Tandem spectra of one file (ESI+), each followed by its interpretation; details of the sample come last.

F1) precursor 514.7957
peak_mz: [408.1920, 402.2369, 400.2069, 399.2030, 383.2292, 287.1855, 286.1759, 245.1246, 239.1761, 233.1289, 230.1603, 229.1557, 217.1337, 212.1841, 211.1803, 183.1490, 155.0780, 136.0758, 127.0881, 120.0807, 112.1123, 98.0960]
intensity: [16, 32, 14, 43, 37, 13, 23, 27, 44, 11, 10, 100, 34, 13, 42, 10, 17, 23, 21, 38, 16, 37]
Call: By mass alone: 136.0758 C8H10NO+, 112.1123 C7H14N+, 98.0960 C6H12N+. Commonly read as 136.0758 (tyrosine immonium), though other structures fit. RT 186 s.

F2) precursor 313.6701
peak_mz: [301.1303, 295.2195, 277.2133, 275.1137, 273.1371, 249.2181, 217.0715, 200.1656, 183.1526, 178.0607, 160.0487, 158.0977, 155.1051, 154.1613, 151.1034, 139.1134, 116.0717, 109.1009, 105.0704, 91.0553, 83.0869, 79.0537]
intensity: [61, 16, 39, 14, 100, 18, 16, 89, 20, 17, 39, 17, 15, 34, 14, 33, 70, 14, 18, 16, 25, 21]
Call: By mass alone: 109.1009 C8H13+, 105.0704 C8H9+, 79.0537 C6H7+. RT 190 s.

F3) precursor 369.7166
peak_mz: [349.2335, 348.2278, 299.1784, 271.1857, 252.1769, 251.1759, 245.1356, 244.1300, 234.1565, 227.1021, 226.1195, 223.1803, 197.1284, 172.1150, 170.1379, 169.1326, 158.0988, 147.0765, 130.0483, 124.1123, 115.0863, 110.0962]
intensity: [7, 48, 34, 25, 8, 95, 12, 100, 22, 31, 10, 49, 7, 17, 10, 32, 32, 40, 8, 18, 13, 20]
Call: By mass alone: 124.1123 C8H14N+, 115.0863 C5H11N2O+, 110.0962 C7H12N+. RT 185 s.

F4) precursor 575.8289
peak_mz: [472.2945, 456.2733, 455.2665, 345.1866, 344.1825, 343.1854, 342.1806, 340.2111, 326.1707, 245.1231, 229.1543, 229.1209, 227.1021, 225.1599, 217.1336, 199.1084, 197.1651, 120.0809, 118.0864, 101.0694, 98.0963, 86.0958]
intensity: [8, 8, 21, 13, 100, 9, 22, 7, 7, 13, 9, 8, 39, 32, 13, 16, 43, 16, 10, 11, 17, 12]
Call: By mass alone: 118.0864 C5H12NO2+, 98.0963 C6H12N+, 86.0958 C5H12N+. RT 183 s.

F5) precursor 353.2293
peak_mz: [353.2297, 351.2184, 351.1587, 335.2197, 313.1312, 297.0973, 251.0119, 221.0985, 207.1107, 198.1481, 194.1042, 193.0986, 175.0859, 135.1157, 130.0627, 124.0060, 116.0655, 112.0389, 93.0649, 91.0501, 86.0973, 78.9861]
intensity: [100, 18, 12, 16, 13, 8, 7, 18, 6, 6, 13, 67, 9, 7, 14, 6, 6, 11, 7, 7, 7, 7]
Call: By mass alone: 112.0389 C5H6NO2+. RT 202 s.

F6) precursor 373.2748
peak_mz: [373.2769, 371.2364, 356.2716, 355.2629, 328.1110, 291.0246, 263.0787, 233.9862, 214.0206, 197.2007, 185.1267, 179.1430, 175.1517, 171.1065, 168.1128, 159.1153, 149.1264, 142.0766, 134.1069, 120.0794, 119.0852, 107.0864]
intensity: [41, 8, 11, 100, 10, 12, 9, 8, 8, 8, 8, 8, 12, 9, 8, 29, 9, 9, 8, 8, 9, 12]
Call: Tentative composition C24H37O3+. RT 206 s.
Annotated peaks: 119.0852: C9H11+; 179.1430: C12H19O+; 355.2629: C24H35O2+ loss of H2O; 356.2716: C24H36O2+•; 373.2769: C24H37O3+ (precursor)

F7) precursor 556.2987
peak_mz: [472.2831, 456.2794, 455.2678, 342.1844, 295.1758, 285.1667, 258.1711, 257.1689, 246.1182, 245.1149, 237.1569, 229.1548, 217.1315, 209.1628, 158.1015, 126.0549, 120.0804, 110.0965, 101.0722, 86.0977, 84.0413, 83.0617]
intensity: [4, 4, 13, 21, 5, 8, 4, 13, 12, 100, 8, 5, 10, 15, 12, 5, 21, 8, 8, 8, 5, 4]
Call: By mass alone: 110.0965 C7H12N+. RT 194 s.

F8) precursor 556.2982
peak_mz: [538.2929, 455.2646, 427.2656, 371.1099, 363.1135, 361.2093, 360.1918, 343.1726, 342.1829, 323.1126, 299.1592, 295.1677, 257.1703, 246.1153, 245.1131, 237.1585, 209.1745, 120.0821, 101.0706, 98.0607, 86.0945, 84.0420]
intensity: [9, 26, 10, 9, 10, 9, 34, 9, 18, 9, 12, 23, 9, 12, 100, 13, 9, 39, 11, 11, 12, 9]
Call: By mass alone: 101.0706 C4H9N2O+, 98.0607 C5H8NO+. RT 202 s.

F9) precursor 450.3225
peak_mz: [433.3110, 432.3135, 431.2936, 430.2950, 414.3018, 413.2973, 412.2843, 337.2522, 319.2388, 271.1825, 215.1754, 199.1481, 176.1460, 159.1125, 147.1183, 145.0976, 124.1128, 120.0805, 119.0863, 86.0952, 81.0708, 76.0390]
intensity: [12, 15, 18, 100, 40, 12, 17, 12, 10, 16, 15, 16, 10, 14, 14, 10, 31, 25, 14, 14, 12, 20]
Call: Composition C26H44NO5+; not identified further. RT 196 s.

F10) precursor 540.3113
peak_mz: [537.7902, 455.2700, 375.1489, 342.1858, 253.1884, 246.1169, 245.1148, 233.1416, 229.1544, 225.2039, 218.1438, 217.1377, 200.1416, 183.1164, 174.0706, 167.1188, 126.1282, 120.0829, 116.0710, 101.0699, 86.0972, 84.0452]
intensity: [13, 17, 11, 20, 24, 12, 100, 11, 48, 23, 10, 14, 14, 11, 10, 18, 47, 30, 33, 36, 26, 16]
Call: By mass alone: 126.1282 C8H16N+, 116.0710 C5H10NO2+, 101.0699 C4H9N2O+. RT 184 s.

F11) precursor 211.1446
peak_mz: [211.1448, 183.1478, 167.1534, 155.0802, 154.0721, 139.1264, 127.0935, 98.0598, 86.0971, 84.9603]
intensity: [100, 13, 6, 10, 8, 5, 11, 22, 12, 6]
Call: Ion C11H19N2O2+, likely [M+H]+ of C11H18N2O2; structure open. RT 186 s.

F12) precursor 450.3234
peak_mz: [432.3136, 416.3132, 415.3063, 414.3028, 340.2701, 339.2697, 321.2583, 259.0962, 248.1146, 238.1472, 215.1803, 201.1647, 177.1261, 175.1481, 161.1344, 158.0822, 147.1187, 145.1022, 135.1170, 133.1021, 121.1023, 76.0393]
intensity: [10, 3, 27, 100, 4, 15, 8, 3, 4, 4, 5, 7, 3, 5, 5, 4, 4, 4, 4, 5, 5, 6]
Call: Composition C26H44NO5+; not identified further. This scan alone may not settle the call. RT 194 s.

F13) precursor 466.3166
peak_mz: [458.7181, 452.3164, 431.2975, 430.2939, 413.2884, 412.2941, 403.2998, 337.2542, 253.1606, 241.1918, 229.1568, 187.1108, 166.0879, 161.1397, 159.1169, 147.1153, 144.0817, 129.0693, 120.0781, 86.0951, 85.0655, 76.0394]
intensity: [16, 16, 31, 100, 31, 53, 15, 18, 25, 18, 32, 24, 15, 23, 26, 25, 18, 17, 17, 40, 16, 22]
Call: Composition C26H44NO6+; not identified further. RT 187 s.

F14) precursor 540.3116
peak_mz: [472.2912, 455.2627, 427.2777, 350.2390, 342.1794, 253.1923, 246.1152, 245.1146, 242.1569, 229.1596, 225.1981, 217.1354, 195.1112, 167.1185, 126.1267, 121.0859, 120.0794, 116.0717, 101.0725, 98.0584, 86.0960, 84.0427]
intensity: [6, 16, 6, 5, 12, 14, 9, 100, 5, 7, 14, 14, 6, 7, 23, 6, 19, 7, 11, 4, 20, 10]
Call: By mass alone: 126.1267 C8H16N+, 121.0859 C5H13O3+, 86.0960 C5H12N+. Commonly read as 86.0960 (leucine or isoleucine immonium), though other structures fit. RT 190 s.

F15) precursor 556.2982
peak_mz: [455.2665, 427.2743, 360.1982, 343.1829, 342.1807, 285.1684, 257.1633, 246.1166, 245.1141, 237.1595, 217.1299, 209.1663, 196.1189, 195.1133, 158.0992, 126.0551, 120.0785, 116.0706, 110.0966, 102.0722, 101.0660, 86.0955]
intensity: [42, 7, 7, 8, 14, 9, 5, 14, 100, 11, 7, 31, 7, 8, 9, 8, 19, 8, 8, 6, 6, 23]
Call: Tentative composition C25H42N5O9+. This spectrum alone may not be enough to confirm it. RT 201 s.
Annotated peaks: 86.0955: C5H12N+; 110.0966: C7H12N+; 116.0706: C5H10NO2+; 126.0551: C6H8NO2+; 195.1133: C10H15N2O2+; 196.1189: C8H14N5O+; 217.1299: C8H17N4O3+; 237.1595: C13H21N2O2+; 245.1141: C13H15N3O2+•; 285.1684: C15H25O5+; 342.1807: C21H26O4+•; 360.1982: C12H30N3O9+

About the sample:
Study organism: Homo sapiens
Acquired on: maXis
Method: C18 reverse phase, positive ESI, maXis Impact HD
Medium: brain heart infusion broth
Material: culture supernatant
Extract: SPE, 100% methanol elution
Strain: Fusobacterium nucleatum subsp. animalis F0419
Setting: anaerobic
Study: HMP cultures full set
